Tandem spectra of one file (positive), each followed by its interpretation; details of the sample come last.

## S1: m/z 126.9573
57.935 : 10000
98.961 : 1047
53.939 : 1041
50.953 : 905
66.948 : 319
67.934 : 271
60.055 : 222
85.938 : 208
Reads as inorganic or metal-containing ion. Estimated probability 0.80.

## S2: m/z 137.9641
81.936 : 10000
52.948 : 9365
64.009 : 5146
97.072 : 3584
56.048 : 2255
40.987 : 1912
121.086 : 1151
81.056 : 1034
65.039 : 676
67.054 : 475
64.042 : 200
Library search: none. No confident formula.

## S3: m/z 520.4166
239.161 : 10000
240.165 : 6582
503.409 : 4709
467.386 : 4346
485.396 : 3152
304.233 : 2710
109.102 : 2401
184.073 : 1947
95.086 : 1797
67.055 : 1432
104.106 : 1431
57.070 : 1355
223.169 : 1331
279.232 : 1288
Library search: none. No confident formula. Small ions: 95.086 C7H11+, 57.070 C4H9+.

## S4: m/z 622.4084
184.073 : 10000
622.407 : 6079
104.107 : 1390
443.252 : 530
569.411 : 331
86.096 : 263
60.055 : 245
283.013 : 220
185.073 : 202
C31H61NO9P+; most likely C31H60NO9P as [M+H]+. No structure assigned. Likely class: Glycerophospholipids. Estimated probability 0.82.
Assigned peaks: m/z 622.407 precursor; m/z 184.073 C5H15NO4P+; m/z 104.107 C5H14NO+

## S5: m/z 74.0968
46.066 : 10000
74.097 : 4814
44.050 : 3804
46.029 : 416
Best ion formula, uncertain: C4H12N+. Estimated probability 0.54.
Assigned peaks: m/z 74.097 precursor; m/z 46.066 C2H8N+ (C2H4 lost); m/z 44.050 C2H6N+ (C2H6 lost)

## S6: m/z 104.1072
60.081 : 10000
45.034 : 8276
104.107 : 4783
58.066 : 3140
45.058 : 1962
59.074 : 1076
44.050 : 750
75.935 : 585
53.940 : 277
Best ion formula, uncertain: C5H14NO+. The call may need more than this one scan. Estimated probability 0.73.
Assigned peaks: m/z 104.107 precursor; m/z 60.081 C3H10N+ (C2H4O lost); m/z 45.034 C2H5O+ (C3H9N lost); m/z 44.050 C2H6N+ (C3H8O lost)

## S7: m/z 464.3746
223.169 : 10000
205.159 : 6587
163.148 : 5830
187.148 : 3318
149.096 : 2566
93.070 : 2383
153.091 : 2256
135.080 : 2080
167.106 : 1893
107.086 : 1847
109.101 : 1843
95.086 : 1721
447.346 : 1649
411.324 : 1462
C28H50NO4+; most likely C28H46O4 as [M+NH4]+. No structure assigned. Estimated probability 0.85.
Assigned peaks: m/z 447.346 C28H47O4+ (NH3 lost); m/z 411.324 C28H43O2+ (2 H2O + NH3 lost); m/z 223.169 C14H23O2+; m/z 205.159 C14H21O+; m/z 187.148 C14H19+; m/z 167.106 C10H15O2+; m/z 163.148 C12H19+; m/z 153.091 C9H13O2+; m/z 149.096 C10H13O+; m/z 135.080 C9H11O+; m/z 109.101 C8H13+; m/z 107.086 C8H11+; m/z 95.086 C7H11+; m/z 93.070 C7H9+

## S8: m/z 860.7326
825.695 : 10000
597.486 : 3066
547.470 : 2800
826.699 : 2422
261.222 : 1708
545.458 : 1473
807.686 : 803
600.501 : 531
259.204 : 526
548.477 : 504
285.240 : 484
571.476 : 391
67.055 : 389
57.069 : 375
Best ion formula, uncertain: C53H98NO7+.
Assigned peaks: m/z 825.695 C53H93O6+ (H2O + NH3 lost); m/z 807.686 C53H91O5+ (2 H2O + NH3 lost); m/z 547.470 C35H63O4+; m/z 545.458 C35H61O4+; m/z 261.222 C18H29O+

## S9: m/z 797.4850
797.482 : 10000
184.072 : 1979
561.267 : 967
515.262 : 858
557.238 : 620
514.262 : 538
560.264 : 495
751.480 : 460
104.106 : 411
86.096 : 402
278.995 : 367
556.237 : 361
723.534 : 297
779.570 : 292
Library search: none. No confident formula. Losses from the precursor: CH2O2 to 751.480. Small ions: 104.106 C5H14NO+, 86.096 C5H12N+. Possible markers: 104.106 (choline).

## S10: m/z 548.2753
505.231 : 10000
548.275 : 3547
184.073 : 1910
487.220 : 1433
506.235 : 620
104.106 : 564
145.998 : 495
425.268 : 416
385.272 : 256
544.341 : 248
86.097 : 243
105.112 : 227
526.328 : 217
Probably LPE 22:6, C27H44NO7P, as [M+Na]+. Estimated probability 0.73.
Assigned peaks: m/z 548.275 precursor; m/z 505.231 C25H39NaO7P+ (C2H5N lost); m/z 487.220 C25H37NaO6P+ (C2H7NO lost); m/z 145.998 C2H6NNaO3P+; m/z 104.106 C5H14NO+

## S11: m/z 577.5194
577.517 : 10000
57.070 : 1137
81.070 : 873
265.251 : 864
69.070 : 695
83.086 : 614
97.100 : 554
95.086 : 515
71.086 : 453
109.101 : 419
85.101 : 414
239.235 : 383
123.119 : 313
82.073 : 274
C37H69O4+; most likely C37H70O5 as [M+H-H2O]+. No structure assigned. Likely class: Glycerolipids. Estimated probability 0.83.
Assigned peaks: m/z 577.517 precursor; m/z 109.101 C8H13+; m/z 95.086 C7H11+; m/z 85.101 C6H13+; m/z 83.086 C6H11+; m/z 81.070 C6H9+; m/z 71.086 C5H11+; m/z 69.070 C5H9+; m/z 57.070 C4H9+

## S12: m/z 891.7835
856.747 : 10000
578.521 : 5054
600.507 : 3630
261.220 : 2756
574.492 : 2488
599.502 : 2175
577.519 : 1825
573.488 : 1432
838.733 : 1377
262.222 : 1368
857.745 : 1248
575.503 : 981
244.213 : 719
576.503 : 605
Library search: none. No confident formula. Losses from the precursor: H2O + NH3 to 856.747.

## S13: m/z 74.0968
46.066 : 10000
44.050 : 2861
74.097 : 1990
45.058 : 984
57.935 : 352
The ion is C4H12N+. May be an in-source fragment. Estimated probability 0.98.
Assigned peaks: m/z 74.097 precursor; m/z 46.066 C2H8N+ (C2H4 lost); m/z 44.050 C2H6N+ (C2H6 lost)

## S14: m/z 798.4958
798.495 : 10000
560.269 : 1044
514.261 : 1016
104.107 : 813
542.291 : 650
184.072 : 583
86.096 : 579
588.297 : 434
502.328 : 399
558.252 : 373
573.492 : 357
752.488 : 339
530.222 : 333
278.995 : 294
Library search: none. No confident formula. Losses from the precursor: CH2O2 to 752.488. Small ions: 104.107 C5H14NO+, 86.096 C5H12N+. Possible markers: 104.107 (choline).

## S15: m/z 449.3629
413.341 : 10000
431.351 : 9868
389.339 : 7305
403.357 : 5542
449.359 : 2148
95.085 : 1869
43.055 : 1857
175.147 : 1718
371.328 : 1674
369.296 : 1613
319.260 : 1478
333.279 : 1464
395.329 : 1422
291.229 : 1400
Best ion formula, uncertain: C28H49O4+. Estimated probability 0.85.
Assigned peaks: m/z 449.359 precursor; m/z 431.351 C28H47O3+ (H2O lost); m/z 413.341 C28H45O2+ (2 H2O lost); m/z 403.357 C27H47O2+ (CH2O2 lost); m/z 395.329 C28H43O+ (3 H2O lost); m/z 333.279 C22H37O2+; m/z 175.147 C13H19+; m/z 95.085 C7H11+; m/z 43.055 C3H7+

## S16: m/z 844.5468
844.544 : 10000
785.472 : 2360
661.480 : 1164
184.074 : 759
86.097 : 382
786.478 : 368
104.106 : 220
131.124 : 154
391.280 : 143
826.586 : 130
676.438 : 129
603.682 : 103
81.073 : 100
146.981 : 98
Probably PC 38:6;O, C46H80NO9P, as [M+Na]+. Estimated probability 0.89.
Assigned peaks: m/z 844.544 precursor; m/z 785.472 C43H71NaO9P+ (C3H9N lost); m/z 391.280 C22H40NaO4+; m/z 104.106 C5H14NO+; m/z 86.097 C5H12N+

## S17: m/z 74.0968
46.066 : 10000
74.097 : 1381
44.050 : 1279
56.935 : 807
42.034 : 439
The ion is C4H12N+. May be an in-source fragment. Estimated probability 0.98.
Assigned peaks: m/z 74.097 precursor; m/z 46.066 C2H8N+ (C2H4 lost); m/z 44.050 C2H6N+ (C2H6 lost)

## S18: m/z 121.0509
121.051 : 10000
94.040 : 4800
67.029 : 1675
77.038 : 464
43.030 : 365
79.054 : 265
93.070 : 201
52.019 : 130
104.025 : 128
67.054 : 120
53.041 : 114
Tentatively Purine, c1ncc2nc[nH]c2n1 (C5H4N4, [M+H]+). The call may need more than this one scan. Estimated probability 0.59.
Assigned peaks: m/z 121.051 precursor; m/z 94.040 C4H4N3+ (HCN lost); m/z 67.029 C3H3N2+ (C2H2N2 lost)
Ranked candidates for C5H4N4 [M+H]+: Purine, c1ncc2nc[nH]c2n1 59%; something else 41%

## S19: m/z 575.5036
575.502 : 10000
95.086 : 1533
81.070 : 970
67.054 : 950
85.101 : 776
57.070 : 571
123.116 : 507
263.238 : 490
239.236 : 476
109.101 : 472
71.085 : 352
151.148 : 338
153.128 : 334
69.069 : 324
C37H67O4+; most likely C37H68O5 as [M+H-H2O]+. No structure assigned. Likely class: Glycerolipids. Estimated probability 0.84.
Assigned peaks: m/z 575.502 precursor; m/z 263.238 C18H31O+; m/z 153.128 C10H17O+; m/z 151.148 C11H19+; m/z 123.116 C9H15+; m/z 109.101 C8H13+; m/z 95.086 C7H11+; m/z 85.101 C6H13+; m/z 81.070 C6H9+; m/z 71.085 C5H11+; m/z 69.069 C5H9+; m/z 67.054 C5H7+; m/z 57.070 C4H9+

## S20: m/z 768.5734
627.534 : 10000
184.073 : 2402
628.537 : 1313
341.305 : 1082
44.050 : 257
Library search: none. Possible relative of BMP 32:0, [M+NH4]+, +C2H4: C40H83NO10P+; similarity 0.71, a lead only. No confident formula.

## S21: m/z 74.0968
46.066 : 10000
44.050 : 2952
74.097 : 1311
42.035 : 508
The ion is C4H12N+. Likely class: Organonitrogen compounds. Estimated probability 1.00.
Assigned peaks: m/z 74.097 precursor; m/z 46.066 C2H8N+ (C2H4 lost); m/z 44.050 C2H6N+ (C2H6 lost)

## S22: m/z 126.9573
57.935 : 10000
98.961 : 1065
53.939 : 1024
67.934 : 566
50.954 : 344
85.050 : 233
Reads as inorganic or metal-containing ion. Estimated probability 0.80.

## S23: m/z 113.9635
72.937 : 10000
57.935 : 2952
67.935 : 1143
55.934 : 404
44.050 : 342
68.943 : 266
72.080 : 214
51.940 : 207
Reads as inorganic or metal-containing ion. Estimated probability 0.80.

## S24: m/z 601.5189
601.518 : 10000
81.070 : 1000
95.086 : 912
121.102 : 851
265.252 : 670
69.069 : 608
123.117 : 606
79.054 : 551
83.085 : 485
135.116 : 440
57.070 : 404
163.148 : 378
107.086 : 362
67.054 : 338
Best ion formula, uncertain: C39H69O4+. Estimated probability 0.59.
Assigned peaks: m/z 601.518 precursor; m/z 265.252 C18H33O+; m/z 163.148 C12H19+; m/z 123.117 C9H15+; m/z 121.102 C9H13+; m/z 107.086 C8H11+; m/z 95.086 C7H11+; m/z 83.085 C6H11+; m/z 81.070 C6H9+; m/z 79.054 C6H7+; m/z 69.069 C5H9+; m/z 67.054 C5H7+; m/z 57.070 C4H9+

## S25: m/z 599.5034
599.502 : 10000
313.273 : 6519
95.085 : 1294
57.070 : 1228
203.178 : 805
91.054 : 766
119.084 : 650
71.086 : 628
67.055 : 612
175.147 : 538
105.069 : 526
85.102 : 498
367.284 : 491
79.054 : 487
Best ion formula, uncertain: C39H67O4+. Estimated probability 0.54.
Assigned peaks: m/z 599.502 precursor; m/z 367.284 C22H39O4+; m/z 313.273 C19H37O3+; m/z 105.069 C8H9+; m/z 95.085 C7H11+; m/z 91.054 C7H7+; m/z 79.054 C6H7+; m/z 71.086 C5H11+; m/z 57.070 C4H9+

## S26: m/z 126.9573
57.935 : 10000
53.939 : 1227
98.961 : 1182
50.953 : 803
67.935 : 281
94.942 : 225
Reads as inorganic or metal-containing ion. Estimated probability 0.80.

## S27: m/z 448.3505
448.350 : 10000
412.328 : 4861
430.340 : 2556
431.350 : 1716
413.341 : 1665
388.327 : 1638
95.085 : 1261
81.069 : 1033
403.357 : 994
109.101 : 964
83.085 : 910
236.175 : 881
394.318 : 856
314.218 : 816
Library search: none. No confident formula. Losses from the precursor: H2O to 430.340, 2 H2O to 412.328, 3 H2O to 394.318. Small ions: 109.101 C8H13+, 95.085 C7H11+, 83.085 C6H11+, 81.069 C6H9+.

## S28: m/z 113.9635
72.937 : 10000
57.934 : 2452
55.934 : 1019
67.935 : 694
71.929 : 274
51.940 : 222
Reads as inorganic or metal-containing ion. Estimated probability 0.80.

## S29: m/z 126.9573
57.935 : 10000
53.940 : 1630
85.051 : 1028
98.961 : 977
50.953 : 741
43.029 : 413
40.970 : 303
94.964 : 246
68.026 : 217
Reads as inorganic or metal-containing ion. Estimated probability 0.80.

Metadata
Species: Homo sapiens
Mass spectrometer: 6545 Q-TOF LC/MS
Dose: 20 uL injection
Study: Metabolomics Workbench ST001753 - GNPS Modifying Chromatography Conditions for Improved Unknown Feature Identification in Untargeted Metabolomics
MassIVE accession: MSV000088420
